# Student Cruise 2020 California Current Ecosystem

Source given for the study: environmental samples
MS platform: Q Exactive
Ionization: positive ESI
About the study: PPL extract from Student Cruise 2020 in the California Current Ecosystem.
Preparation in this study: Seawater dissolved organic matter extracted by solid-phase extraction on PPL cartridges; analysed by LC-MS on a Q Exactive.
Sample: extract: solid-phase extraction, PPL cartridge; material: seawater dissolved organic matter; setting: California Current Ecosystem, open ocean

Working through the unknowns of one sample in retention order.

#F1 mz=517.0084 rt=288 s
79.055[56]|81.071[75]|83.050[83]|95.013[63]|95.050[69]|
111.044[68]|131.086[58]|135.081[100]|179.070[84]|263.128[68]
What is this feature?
Fragments with one fitting formula: 135.081 C9H11O+, 131.086 C10H11+, 111.044 C6H7O2+, 95.050 C6H7O+, 95.013 C5H3O2+, 83.050 C5H7O+, 81.071 C6H9+, 79.055 C6H7+.

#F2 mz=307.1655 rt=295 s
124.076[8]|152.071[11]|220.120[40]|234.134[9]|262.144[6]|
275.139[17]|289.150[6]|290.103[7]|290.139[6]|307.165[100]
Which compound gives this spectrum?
Ion formula probably C16H23N2O4+.

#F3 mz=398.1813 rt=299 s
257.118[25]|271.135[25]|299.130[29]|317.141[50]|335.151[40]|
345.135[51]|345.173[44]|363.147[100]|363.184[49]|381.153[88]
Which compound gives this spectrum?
Ion C19H28NO8+, likely [M+NH4]+ of C19H24O8; structure open.
